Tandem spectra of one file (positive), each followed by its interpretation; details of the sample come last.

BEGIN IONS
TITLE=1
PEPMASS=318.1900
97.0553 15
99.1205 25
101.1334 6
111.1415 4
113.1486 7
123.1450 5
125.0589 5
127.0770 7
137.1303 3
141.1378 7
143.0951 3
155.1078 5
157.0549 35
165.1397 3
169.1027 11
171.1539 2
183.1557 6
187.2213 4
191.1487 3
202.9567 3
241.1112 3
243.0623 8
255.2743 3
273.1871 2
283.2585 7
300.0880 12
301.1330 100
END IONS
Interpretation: The ion is C15H28NO6+. This scan alone may not settle the call. Much of the strong signal is not assigned to this ion. tR 426 s.

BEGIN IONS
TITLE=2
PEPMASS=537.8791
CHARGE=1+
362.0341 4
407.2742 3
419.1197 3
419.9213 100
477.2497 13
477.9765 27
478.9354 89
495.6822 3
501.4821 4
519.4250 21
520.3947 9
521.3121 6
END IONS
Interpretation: Likely inorganic or metal-containing ion. This scan alone may not settle the call. Confidence 0.78. tR 428 s.

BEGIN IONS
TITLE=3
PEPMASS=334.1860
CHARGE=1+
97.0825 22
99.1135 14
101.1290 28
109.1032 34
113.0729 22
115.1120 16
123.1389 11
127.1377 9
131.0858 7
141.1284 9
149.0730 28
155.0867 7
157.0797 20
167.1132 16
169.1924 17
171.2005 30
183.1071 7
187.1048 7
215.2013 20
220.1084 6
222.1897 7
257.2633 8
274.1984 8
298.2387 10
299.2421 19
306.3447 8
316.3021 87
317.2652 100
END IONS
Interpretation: Small ions: 131.0858 C10H11+, 115.1120 C7H15O+. tR 409 s.

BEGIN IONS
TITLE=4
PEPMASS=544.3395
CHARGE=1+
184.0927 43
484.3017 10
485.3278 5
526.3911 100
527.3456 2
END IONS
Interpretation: The ion is C28H51NO7P+. This scan alone may not settle the call. Much of the strong signal is not assigned to this ion. tR 401 s.

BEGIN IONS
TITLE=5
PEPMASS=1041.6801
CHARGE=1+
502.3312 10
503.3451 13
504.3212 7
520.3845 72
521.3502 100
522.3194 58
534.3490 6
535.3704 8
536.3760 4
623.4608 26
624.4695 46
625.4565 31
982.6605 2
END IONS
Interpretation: Best ion formula, uncertain: C52H101N2O14P2+. What was isolated is the M+2 isotope of that ion. tR 416 s.

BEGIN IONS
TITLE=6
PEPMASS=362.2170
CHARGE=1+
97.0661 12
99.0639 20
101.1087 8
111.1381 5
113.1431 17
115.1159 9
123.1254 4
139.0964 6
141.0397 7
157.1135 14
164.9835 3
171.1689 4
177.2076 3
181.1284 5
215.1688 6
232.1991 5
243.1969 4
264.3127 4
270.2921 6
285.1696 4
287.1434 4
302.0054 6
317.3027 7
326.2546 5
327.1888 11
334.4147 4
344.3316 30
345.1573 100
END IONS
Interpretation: The ion is C17H32NO7+. This scan alone may not settle the call. tR 405 s.

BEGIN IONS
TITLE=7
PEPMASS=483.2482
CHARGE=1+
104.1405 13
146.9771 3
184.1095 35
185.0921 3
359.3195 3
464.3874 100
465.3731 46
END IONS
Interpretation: Best ion formula, uncertain: C23H41NaO7P+. This ion alone may not settle the call. tR 414 s.

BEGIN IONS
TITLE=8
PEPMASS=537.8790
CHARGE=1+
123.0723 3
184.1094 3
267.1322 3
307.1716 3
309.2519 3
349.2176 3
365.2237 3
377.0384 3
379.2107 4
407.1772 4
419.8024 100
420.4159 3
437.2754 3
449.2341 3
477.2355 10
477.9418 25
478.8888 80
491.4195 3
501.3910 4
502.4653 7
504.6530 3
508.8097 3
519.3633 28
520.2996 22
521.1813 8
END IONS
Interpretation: Likely inorganic or metal-containing ion. This scan alone may not settle the call. Confidence 0.78. tR 403 s.

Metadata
Organism: Homo sapiens
MS platform: LTQ Velos ETD
Clinical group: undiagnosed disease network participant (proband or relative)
Method: LC-MS/MS lipidomics, positive mode
Material: blood plasma
Study: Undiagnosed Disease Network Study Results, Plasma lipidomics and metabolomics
